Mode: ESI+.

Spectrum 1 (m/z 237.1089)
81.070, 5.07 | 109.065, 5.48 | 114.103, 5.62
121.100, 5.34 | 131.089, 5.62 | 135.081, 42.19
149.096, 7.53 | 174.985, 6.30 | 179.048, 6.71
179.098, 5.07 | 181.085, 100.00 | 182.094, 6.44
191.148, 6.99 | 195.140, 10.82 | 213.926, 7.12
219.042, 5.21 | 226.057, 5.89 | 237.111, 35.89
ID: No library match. No formula scored well. Small ions: 114.103 C5H12N3+, 81.070 C6H9+. tR 6.3 min.

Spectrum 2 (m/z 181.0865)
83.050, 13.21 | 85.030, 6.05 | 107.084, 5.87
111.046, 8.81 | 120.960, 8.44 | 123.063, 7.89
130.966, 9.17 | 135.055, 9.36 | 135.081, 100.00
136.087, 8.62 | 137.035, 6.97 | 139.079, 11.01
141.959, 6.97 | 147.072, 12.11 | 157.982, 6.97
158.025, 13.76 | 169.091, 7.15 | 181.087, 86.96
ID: Ion formula probably C10H13O3+. Estimated probability 0.84. tR 6.3 min.
Peaks: 181.087: C10H13O3+ precursor; 135.081: C9H11O+ (loss of CH2O2); 83.050: C5H7O+ (loss of C5H6O2)

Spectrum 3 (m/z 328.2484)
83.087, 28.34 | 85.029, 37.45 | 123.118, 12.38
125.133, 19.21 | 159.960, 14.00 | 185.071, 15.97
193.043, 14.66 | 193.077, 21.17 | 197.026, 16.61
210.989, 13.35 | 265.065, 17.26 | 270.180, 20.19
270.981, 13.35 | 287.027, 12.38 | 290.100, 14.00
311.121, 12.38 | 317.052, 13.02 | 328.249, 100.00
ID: Ion formula probably C18H34NO4+. Some main peaks are unassigned, so the spectrum may be mixed. tR 6.3 min.

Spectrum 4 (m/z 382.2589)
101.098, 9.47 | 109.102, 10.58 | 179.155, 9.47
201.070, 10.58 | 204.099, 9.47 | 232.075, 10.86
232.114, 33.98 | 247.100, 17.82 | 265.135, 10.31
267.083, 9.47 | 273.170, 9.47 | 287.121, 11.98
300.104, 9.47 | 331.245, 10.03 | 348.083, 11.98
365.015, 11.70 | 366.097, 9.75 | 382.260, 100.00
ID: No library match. No formula scored well. Small ions: 109.102 C8H13+. tR 6.4 min.

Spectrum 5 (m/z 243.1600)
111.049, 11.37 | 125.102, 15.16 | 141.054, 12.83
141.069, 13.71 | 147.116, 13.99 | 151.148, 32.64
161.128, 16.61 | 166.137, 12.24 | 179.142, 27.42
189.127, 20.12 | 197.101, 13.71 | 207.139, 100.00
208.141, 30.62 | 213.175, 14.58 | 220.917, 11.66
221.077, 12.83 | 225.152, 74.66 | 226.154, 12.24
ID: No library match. No formula scored well. Neutral losses: 2 H2O to 207.139. Small ions: 151.148 C11H19+. tR 6.4 min.

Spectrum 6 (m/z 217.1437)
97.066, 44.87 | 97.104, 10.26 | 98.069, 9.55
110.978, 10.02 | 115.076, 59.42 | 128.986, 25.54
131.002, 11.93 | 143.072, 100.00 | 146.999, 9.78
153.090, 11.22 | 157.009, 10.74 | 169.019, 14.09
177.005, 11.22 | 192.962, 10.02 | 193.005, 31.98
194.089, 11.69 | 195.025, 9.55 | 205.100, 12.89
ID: Ion C11H21O4+, likely [M+H]+ of C11H20O4; structure open. Estimated probability 0.72. tR 6.5 min.
Peaks: 143.072: C7H11O3+ (loss of C4H10O); 115.076: C6H11O2+ (loss of C5H10O2); 97.066: C6H9O+ (loss of C5H12O3)

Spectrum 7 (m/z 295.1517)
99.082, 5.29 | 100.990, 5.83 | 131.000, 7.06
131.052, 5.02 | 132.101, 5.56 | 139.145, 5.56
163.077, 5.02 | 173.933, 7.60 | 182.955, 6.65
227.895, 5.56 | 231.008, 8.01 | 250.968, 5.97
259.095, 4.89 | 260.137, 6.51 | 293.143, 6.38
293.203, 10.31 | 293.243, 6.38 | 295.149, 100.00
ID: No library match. No formula scored well. tR 6.5 min.

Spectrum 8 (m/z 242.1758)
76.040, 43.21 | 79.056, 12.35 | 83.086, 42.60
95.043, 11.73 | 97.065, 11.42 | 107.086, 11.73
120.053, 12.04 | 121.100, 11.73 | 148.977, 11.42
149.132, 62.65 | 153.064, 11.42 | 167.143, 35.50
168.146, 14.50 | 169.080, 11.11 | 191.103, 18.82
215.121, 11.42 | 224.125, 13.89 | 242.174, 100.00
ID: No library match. No formula scored well. Small ions: 107.086 C8H11+, 83.086 C6H11+, 76.040 C2H6NO2+. tR 6.7 min.

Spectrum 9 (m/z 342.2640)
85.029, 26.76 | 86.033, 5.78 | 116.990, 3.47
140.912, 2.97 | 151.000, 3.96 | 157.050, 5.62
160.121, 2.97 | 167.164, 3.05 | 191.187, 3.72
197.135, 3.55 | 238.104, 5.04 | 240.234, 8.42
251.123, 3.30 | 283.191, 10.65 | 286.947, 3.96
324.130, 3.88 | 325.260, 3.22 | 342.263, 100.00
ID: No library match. Ranked ion formulas (unconfirmed): C19H36NO4+ (score 0.23, explains 31%). Neutral losses: C3H9N to 283.191. Small ions: 85.029 C4H5O2+. tR 6.7 min.

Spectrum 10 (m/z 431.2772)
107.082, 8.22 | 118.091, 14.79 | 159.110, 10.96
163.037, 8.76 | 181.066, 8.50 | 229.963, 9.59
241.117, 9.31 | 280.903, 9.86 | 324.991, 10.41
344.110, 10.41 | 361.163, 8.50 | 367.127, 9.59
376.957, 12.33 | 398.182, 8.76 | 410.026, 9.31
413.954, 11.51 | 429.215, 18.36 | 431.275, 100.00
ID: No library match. No formula scored well. Small ions: 107.082 C3H11N2O2+. tR 6.7 min.

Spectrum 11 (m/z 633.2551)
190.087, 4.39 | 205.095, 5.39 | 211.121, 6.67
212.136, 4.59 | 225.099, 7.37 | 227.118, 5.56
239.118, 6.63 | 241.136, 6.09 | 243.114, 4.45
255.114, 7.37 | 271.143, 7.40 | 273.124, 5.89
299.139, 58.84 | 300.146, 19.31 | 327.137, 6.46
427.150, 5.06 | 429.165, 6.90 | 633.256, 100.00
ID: Ion formula probably C33H37N4O9+. Estimated probability 0.66. tR 6.8 min.
Peaks: 633.256: C33H37N4O9+ precursor; 429.165: C17H25N4O9+; 427.150: C17H23N4O9+; 327.137: C18H19N2O4+; 300.146: C14H22NO6+; 299.139: C14H21NO6+•; 273.124: C15H17N2O3+; 271.143: C13H21NO5+•; 255.114: C15H15N2O2+; 243.114: C14H15N2O2+; 241.136: C15H17N2O+; 227.118: C14H15N2O+; 225.099: C9H13N4O3+; 211.121: C9H15N4O2+; 205.095: C6H13N4O4+; 190.087: C11H12NO2+

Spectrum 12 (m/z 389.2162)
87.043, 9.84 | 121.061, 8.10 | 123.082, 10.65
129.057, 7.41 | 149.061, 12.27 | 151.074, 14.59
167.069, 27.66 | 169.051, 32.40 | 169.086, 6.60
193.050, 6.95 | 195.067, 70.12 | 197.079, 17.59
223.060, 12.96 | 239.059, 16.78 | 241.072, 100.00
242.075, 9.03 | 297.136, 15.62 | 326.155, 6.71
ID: Ion C19H33O8+, likely [M+H]+ of C19H32O8; structure open. tR 6.9 min.

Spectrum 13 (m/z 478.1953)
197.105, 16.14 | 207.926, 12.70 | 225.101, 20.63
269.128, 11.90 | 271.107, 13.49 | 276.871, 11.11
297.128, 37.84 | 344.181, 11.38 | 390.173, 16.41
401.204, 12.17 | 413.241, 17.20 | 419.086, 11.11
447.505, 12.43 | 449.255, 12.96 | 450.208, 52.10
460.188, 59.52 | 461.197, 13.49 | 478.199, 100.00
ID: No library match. No formula scored well. Neutral losses: H2O to 460.188. tR 6.9 min.

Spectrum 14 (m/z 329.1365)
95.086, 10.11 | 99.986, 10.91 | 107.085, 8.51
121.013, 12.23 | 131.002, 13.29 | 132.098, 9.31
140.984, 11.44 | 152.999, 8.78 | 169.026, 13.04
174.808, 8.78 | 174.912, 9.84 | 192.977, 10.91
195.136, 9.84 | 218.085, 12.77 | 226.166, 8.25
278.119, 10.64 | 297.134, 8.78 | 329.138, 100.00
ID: Composition C17H22NaO5+; not identified further. This ion alone may not settle the call. tR 6.9 min.

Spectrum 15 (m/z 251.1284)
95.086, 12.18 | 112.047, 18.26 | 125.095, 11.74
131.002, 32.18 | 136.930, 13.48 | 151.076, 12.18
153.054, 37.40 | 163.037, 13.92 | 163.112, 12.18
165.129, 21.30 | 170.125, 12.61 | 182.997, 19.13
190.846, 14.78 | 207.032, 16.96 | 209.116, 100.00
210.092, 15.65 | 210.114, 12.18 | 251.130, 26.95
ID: Ion formula probably C14H19O4+. A better scan would help confirm this. tR 7.0 min.

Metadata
Organism: Mus musculus
Acquired on: maXis 4G
Preparation in this study: Plasma extracted with 100% methanol, lyophilized, resuspended in 50:50 methanol:water; undiluted and 10x dilution injected; LC-MS/MS on maXis 4G qTOF.
Study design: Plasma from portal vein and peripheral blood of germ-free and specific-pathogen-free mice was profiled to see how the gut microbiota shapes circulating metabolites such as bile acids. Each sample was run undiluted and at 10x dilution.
Run details: material: peripheral blood plasma; dose: undiluted; extract: methanol; setting: specific-pathogen-free
Data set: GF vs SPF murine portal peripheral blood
